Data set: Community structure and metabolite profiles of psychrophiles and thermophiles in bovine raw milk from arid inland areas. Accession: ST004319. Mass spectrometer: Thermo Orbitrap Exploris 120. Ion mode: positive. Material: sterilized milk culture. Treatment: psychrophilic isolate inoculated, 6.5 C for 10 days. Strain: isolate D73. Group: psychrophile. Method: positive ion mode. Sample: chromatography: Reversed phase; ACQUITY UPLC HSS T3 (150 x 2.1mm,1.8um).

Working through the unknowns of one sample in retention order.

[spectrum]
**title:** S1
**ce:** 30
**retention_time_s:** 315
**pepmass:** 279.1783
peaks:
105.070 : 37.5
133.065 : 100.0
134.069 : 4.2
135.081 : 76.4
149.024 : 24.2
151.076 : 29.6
Fragments with one fitting formula: 135.081 C9H11O+, 105.070 C8H9+. Formula candidates: C17H27OS+ 0.38. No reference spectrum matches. The spectrum may be mixed.

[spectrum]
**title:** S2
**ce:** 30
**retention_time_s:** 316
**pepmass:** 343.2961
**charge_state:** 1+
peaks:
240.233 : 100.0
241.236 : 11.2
The ion is C19H39N2O3+. Class: Carboxylic acids and derivatives. Confidence 1.00.
Assigned peaks: 240.233 C15H30NO+

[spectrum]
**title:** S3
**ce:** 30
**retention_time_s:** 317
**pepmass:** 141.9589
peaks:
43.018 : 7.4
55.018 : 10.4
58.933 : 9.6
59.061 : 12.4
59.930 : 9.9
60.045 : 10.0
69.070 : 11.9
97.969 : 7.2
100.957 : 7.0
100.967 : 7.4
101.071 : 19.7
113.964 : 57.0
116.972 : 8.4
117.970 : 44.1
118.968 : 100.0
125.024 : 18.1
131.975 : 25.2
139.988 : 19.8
Reads as inorganic or metal-containing ion. Confidence 0.80.

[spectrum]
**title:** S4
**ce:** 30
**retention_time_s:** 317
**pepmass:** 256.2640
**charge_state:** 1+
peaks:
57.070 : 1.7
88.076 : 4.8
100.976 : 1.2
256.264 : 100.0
Ion C16H34NO+, likely [M+H]+ of C16H33NO; structure open. Confidence 0.83.
Chance of each structure for C16H33NO [M+H]+: 36% Palmitamide, CCCCCCCCCCCCCCCC(N)=O; 5% 2-methyl-N-(10-methylundecyl)propanamide, CC(C)CCCCCCCCCNC(=O)C(C)C; 59% none of these
Assigned peaks: 256.264 precursor; 88.076 C4H10NO+; 57.070 C4H9+

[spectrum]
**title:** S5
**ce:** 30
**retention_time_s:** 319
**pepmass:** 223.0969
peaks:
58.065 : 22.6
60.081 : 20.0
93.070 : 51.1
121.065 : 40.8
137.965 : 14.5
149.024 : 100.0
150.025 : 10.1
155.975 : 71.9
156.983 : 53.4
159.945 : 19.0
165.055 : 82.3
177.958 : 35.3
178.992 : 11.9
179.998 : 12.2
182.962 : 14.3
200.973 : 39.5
Ion C12H15O4+, likely [M+H]+ of C12H14O4; structure open. Some main peaks are unassigned, so the spectrum may be mixed.

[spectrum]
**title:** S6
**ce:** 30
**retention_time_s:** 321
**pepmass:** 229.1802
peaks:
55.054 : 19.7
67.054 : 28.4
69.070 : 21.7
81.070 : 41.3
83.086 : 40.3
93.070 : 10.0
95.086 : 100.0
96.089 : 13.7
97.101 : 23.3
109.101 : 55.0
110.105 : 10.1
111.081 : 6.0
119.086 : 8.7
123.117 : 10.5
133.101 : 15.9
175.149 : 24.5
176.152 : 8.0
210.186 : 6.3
Ion C13H25O3+, likely [M+H]+ of C13H24O3; structure open. Confidence 0.86. The spectrum may be mixed.
Chance of each structure for C13H24O3 [M+H]+: 15% 12-keto tridecanoic acid, CC(=O)CCCCCCCCCCC(=O)O; 85% none of these
Assigned peaks: 175.149 C13H19+ loss of 3 H2O; 133.101 C10H13+ loss of C3H12O3; 123.117 C9H15+; 119.086 C9H11+; 111.081 C7H11O+; 109.101 C8H13+; 97.101 C7H13+; 95.086 C7H11+; 93.070 C7H9+; 83.086 C6H11+; 81.070 C6H9+; 69.070 C5H9+; 67.054 C5H7+; 55.054 C4H7+

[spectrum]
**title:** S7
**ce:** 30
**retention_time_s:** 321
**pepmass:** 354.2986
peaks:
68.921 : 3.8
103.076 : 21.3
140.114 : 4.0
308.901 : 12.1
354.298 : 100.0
Ion C19H41NNaO3+, likely [M+Na]+ of C19H41NO3; structure open. Another ion of the same compound would help confirm this. Confidence 0.78.
Assigned peaks: 354.298 precursor; 103.076 C5H11O2+

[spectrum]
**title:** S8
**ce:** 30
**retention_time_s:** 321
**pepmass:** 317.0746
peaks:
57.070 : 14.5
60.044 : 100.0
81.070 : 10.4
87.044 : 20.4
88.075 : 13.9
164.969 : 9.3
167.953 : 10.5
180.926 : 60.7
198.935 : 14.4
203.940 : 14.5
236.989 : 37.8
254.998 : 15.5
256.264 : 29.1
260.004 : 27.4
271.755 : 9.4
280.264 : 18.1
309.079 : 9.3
Fragments with one fitting formula: 88.075 C4H10NO+, 87.044 C4H7O2+, 81.070 C6H9+, 60.044 C2H6NO+, 57.070 C4H9+. Formula: undetermined. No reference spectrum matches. The spectrum may be mixed.

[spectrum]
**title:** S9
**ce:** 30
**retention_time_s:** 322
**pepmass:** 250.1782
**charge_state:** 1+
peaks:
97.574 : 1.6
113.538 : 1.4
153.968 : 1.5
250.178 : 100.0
The ion is C13H25NNaO2+. Another ion of the same compound would help confirm this.

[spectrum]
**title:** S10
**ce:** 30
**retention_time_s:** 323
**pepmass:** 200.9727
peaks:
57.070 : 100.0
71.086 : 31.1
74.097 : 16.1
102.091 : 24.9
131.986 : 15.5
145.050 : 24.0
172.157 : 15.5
Formula: undetermined. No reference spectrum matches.

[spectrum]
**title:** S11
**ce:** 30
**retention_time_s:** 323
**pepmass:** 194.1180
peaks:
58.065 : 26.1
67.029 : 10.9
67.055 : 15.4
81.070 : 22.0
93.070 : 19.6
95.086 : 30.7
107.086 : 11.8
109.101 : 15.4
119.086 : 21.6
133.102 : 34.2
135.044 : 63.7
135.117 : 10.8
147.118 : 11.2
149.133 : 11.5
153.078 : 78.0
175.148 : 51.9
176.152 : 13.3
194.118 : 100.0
Ion C11H16NO2+, likely [M]+ of C11H16NO2; structure open. Confidence 0.77.
Assigned peaks: 194.118 precursor; 135.117 C10H15+ loss of CHNO2; 135.044 C8H7O2+ loss of C3H9N; 133.102 C10H13+ loss of CH3NO2; 119.086 C9H11+ loss of C2H5NO2; 109.101 C8H13+ loss of C3H3NO2; 107.086 C8H11+ loss of C3H5NO2; 95.086 C7H11+ loss of C4H5NO2; 93.070 C7H9+; 81.070 C6H9+; 67.055 C5H7+; 58.065 C3H8N+

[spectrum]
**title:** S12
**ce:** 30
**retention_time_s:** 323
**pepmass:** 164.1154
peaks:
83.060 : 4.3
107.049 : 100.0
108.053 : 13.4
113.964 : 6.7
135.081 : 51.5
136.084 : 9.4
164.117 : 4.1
The ion is C11H15O+. What was isolated is the M+1 isotope of that ion. Confidence 0.98.

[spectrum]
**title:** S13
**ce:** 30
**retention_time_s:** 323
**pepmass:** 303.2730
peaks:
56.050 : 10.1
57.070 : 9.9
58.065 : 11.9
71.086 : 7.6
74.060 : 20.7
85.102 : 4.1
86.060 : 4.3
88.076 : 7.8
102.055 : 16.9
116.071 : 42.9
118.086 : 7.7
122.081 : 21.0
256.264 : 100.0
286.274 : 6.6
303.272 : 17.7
Ion C17H36NO3+, likely [M+H]+ of C17H35NO3; structure open. What was isolated is the M+1 isotope of that ion. Confidence 0.72.

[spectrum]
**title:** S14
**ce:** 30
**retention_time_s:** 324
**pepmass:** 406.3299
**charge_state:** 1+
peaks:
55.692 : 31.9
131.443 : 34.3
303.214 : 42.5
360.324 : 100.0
The ion is C23H45NNaO3+. Another ion of the same compound would help confirm this.

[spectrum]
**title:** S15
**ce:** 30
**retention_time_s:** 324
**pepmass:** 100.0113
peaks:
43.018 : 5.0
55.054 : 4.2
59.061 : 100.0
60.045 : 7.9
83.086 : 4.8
Formula: undetermined. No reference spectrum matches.

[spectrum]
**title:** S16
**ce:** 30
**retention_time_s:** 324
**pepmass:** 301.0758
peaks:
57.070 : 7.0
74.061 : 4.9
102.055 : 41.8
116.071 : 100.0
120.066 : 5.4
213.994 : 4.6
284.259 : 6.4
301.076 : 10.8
Tentative composition C18H15NaOP+. Another ion of the same compound would help confirm this. Some main peaks are unassigned, so the spectrum may be mixed.

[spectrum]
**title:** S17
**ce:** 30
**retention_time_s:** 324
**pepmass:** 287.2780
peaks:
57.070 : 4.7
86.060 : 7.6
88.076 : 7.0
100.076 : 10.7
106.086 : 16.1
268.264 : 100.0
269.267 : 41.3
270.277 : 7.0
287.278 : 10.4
Ion C17H36NO2+, likely [M+H]+ of C17H35NO2; structure open. What was isolated is the M+1 isotope of that ion. Confidence 0.73.

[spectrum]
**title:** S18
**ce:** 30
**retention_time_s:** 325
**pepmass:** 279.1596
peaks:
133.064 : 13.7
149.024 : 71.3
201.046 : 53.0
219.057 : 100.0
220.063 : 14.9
The ion is C16H23O4+. The spectrum may be mixed.

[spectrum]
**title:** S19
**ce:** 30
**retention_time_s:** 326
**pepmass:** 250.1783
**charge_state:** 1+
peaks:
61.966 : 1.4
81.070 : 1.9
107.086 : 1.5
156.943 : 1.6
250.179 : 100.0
Tentatively 13-aminotridec-8-enoic acid, NCCCCC=CCCCCCCC(=O)O or a related isomer (C13H25NO2, [M+Na]+). Class: Fatty Acyls. Another ion of the same compound would help confirm this. Confidence 0.62.
Assigned peaks: 250.179 precursor; 107.086 C8H11+; 81.070 C6H9+

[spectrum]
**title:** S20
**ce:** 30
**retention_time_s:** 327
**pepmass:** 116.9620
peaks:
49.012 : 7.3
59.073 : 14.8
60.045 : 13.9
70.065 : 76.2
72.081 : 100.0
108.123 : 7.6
Formula: undetermined. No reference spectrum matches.

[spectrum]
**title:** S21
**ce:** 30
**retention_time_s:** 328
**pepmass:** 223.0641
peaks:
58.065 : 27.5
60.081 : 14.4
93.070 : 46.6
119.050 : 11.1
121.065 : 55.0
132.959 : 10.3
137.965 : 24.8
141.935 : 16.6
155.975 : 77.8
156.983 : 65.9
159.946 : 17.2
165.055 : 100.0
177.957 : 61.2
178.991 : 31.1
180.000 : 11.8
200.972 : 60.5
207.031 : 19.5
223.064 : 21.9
Reads as metal adduct ion. Confidence 0.57.

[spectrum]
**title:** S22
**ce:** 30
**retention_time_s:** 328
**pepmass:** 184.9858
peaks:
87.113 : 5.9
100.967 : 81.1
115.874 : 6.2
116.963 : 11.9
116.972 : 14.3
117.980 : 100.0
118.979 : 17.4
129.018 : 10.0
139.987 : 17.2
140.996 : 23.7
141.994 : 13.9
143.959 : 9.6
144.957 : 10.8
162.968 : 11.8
Reads as inorganic or metal-containing ion. Confidence 0.80.

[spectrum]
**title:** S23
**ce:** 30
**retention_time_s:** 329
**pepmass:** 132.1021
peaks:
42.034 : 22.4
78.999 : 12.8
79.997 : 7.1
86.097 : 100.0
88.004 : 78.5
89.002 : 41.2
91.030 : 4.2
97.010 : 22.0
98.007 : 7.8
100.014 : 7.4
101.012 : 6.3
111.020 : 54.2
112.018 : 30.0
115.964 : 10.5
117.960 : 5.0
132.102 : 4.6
Tentatively Leucine, CC(C)CC(N)C(=O)O or a related isomer (C6H13NO2, [M+H]+). Some main peaks are unassigned, so the spectrum may be mixed.

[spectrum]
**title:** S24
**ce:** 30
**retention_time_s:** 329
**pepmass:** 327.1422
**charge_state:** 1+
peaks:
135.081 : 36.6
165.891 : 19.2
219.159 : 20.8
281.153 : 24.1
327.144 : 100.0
Tentatively 5-butoxy-3-butoxycarbonyl-3-hydroxy-5-oxopentanoic acid, CCCCOC(=O)CC(O)(CC(=O)O)C(=O)OCCCC or a related isomer (C14H24O7, [M+Na]+). Class: Carboxylic acids and derivatives. Another ion of the same compound would help confirm this. Confidence 0.52.
Assigned peaks: 327.144 precursor; 219.159 C11H23O4+; 135.081 C9H11O+

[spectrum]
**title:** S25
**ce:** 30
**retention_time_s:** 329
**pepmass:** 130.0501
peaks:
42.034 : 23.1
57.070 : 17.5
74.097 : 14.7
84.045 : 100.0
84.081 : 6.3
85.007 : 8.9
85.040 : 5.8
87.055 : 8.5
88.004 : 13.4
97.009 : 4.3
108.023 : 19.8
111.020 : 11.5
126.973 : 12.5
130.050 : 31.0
[M+H]+ of C5H7NO3, probably Pyroglutamic acid, O=C1CCC(C(=O)O)N1. Class: Carboxylic acids and derivatives. Confidence 0.72. The spectrum may be mixed.
Chance of each structure for C5H7NO3 [M+H]+: 72% Pyroglutamic acid, O=C1CCC(C(=O)O)N1; 28% none of these
Assigned peaks: 130.050 precursor; 88.004 C2H2NO3+ loss of C3H6; 84.045 C4H6NO+ loss of CH2O2; 42.034 C2H4N+ loss of C3H4O3
